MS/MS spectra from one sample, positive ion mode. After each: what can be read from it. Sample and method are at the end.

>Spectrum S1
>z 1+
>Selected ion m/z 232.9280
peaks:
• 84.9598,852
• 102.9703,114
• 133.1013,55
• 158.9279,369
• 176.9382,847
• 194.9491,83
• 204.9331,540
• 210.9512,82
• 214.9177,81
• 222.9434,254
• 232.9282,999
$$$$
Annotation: Reads as inorganic or metal-containing ion. Confidence 0.80. tR 8 s.

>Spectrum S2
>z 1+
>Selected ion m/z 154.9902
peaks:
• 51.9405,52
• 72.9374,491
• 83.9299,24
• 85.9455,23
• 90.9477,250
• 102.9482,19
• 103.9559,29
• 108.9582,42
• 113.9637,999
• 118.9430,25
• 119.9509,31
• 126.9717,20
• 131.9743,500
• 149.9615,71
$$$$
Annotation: Reads as inorganic or metal-containing ion. Confidence 0.80. tR 8 s.

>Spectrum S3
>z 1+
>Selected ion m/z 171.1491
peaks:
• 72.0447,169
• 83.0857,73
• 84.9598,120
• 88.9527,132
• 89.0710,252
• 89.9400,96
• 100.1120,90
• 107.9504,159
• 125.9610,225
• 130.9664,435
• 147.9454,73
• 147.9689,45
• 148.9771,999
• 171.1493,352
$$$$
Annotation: Tentative composition C9H19N2O+. Some main peaks are unassigned, so the spectrum may be mixed. tR 8 s.

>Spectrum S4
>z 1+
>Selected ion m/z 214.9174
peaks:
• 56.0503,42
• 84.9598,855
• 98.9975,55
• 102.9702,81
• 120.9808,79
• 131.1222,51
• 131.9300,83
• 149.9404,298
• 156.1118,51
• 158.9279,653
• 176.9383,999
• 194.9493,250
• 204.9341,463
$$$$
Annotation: Reads as inorganic or metal-containing ion. Confidence 0.80. tR 8 s.

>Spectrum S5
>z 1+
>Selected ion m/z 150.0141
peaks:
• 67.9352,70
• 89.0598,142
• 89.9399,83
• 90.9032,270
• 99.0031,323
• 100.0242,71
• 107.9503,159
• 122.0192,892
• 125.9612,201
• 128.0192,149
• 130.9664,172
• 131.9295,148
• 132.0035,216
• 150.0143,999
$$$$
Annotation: Reads as inorganic or metal-containing ion. A better scan would help confirm this. Confidence 0.78. tR 9 s.

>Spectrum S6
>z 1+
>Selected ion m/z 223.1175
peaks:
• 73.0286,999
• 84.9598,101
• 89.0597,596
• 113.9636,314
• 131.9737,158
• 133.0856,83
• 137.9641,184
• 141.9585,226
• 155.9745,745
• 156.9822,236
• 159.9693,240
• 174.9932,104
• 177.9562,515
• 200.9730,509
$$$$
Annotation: Ion C9H19O6+, likely [M+H]+ of C9H18O6; structure open. Some main peaks are unassigned, so the spectrum may be mixed. tR 10 s.

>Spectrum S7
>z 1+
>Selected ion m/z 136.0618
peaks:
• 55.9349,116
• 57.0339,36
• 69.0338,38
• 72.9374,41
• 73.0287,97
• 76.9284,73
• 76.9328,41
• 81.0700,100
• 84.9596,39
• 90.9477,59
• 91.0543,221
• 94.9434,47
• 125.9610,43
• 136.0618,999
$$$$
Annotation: Tentative composition C5H6N5+. tR 10 s.

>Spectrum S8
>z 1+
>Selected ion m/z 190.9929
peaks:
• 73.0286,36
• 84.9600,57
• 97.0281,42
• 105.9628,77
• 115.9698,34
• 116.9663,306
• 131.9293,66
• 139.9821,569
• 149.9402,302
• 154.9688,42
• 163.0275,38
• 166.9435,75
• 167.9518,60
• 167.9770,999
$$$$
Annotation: Reads as inorganic or metal-containing ion. Confidence 0.80. tR 11 s.

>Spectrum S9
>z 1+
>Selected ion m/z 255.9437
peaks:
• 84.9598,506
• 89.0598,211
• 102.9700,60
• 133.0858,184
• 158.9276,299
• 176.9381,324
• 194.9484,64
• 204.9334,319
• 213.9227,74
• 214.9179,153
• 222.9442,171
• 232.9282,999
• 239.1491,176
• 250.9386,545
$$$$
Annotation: Reads as inorganic or metal-containing ion. Confidence 0.80. tR 12 s.

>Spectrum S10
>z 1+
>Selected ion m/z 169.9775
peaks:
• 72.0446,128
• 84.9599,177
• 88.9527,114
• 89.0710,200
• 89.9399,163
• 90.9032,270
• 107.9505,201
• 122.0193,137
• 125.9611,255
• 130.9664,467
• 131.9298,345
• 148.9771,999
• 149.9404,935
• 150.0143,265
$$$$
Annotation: Reads as inorganic or metal-containing ion. Confidence 0.80. tR 12 s.

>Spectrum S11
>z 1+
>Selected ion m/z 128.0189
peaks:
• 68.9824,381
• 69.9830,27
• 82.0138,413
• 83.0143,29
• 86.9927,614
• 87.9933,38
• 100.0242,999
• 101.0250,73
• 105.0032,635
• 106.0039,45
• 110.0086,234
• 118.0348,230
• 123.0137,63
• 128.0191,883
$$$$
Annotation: Likely magnesium adduct ion: MgC3H6NO3+. Confidence 0.73. tR 13 s.

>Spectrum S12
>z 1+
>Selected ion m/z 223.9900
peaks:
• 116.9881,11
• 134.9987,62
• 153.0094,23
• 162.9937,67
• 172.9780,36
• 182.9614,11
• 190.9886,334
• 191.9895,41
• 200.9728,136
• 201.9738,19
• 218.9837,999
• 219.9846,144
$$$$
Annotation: Reads as metal adduct ion. Confidence 0.58. tR 13 s.

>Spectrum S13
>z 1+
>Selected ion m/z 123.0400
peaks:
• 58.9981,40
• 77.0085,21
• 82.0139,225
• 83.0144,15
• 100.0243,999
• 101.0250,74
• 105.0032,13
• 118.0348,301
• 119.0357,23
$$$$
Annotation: Likely magnesium adduct ion: MgC4H7N2O+. Confidence 0.89. tR 14 s.

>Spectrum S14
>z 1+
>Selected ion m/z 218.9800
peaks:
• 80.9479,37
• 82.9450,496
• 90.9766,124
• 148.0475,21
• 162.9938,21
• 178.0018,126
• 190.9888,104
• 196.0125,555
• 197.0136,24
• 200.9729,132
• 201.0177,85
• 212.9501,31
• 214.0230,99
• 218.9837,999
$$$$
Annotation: Reads as inorganic or metal-containing ion. A better scan would help confirm this. Confidence 0.78. tR 14 s.

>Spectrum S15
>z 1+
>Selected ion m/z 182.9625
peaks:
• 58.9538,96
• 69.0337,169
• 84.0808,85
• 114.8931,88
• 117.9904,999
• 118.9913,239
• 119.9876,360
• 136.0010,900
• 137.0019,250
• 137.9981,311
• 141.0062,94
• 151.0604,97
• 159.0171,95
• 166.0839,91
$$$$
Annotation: Unknown. tR 14 s.

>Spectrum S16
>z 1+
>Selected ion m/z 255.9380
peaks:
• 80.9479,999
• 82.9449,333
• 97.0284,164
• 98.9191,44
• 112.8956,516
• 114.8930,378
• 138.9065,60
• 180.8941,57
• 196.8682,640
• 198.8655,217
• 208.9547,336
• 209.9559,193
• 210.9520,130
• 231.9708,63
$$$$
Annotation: Reads as inorganic or metal-containing ion. Confidence 0.65. tR 14 s.

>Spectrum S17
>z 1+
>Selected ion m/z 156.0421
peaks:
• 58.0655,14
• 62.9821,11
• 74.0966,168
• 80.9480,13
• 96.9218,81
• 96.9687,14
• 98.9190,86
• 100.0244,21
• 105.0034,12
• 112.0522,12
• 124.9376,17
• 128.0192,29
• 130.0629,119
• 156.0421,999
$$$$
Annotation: Tentative composition C3H11NO4P+. A better scan would help confirm this. tR 15 s.

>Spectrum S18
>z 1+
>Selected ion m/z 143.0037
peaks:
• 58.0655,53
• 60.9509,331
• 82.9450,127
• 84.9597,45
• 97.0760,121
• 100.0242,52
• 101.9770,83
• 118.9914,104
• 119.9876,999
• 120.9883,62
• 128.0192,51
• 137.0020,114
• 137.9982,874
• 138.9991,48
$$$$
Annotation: Likely calcium adduct ion: CaC7H5N+. Confidence 0.60. tR 15 s.

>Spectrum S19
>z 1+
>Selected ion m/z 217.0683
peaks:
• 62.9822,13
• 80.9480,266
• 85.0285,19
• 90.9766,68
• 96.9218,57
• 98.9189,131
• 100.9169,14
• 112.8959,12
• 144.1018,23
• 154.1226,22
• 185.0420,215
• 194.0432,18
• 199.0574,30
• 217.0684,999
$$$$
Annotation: The ion is C7H14NaO6+. A better scan would help confirm this. tR 16 s.

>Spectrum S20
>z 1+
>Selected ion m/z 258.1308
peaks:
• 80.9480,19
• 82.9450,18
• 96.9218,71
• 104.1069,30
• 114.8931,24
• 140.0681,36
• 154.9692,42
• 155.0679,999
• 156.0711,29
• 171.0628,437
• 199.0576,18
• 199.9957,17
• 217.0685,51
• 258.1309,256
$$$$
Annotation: Tentative composition C10H21NNaO5+. Confidence 0.63. tR 17 s.
Fragment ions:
- 155.0679 = C6H12NaO3+
- 171.0628 = C6H12NaO4+ (C4H9NO lost)
- 258.1309 = C10H21NNaO5+ precursor

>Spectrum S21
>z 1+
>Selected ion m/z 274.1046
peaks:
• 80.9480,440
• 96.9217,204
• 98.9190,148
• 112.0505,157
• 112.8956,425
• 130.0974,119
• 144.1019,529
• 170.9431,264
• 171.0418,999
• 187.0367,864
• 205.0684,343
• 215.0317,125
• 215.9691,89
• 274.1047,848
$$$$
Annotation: Neutral losses: C3H9N to 215.0317. Small ions: 144.1019 C7H14NO2+, 130.0974 C5H12N3O+, 112.0505 C4H6N3O+. tR 17 s.

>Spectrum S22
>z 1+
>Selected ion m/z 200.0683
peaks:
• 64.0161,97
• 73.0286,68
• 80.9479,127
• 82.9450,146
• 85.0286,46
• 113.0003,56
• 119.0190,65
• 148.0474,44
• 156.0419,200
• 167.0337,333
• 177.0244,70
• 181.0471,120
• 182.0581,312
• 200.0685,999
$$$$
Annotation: Neutral losses: H2O to 182.0581. Small ions: 85.0286 C4H5O2+, 73.0286 C3H5O2+. Candidate ion formulas, none certain: C5H15NO5P+ (score 0.14, explains 52%). tR 17 s.

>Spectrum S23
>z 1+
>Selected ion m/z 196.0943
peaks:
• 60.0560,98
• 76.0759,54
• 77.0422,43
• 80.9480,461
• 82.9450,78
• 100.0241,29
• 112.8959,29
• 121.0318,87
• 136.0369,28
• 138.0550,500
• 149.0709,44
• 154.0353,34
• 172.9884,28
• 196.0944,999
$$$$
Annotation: The ion is C8H15NNaO3+. This ion alone may not settle the call. tR 18 s.

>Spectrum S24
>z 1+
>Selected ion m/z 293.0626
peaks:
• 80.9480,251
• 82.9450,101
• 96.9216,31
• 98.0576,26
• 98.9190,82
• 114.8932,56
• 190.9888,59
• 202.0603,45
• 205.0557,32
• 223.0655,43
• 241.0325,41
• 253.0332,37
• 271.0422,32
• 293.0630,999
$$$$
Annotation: Tentative composition C12H14NaO7+. This ion alone may not settle the call. tR 18 s.

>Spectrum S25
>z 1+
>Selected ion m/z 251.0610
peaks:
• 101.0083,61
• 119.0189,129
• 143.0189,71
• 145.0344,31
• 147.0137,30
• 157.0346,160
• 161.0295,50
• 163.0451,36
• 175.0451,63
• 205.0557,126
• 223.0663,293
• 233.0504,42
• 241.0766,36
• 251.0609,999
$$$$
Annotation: Neutral losses: H2O to 233.0504, CO to 223.0663, CH2O2 to 205.0557, C5H8O4 to 119.0189. tR 18 s.

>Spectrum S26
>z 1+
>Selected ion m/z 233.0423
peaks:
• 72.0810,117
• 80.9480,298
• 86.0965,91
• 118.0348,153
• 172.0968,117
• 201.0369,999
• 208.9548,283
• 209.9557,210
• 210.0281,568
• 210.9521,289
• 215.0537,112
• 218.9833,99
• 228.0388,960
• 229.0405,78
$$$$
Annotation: Small ions: 72.0810 C4H10N+. tR 18 s.

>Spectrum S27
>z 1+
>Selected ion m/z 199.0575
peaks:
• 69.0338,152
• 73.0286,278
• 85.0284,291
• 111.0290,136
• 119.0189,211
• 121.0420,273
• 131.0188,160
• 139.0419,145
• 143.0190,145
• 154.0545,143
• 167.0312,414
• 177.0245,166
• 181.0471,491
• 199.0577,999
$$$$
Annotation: Tentative composition C7H12NaO5+. tR 19 s.

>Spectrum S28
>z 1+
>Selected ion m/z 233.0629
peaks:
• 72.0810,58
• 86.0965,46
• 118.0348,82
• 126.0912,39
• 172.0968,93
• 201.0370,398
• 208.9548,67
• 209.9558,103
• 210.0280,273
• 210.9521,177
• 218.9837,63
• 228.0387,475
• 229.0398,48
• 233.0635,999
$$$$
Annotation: Tentative composition C7H14NaO7+. This ion alone may not settle the call. tR 19 s.

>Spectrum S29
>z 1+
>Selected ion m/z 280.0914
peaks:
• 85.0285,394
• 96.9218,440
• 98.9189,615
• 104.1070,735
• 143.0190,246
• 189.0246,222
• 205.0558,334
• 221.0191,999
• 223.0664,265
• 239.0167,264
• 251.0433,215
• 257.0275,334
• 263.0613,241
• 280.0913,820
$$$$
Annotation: [M+Na]+ of C8H20NO6P; best candidate, uncertain: Glycero-3-phosphocholine, C[N+](C)(C)CCOP(=O)([O-])OCC(O)CO. tR 19 s.

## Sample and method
Source given for the study: environmental samples
Acquired on: Q Exactive
Preparation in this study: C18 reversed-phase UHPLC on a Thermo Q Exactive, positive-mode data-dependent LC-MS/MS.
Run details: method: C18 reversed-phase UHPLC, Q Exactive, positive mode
Title: EMP 500 Metabolomics
MassIVE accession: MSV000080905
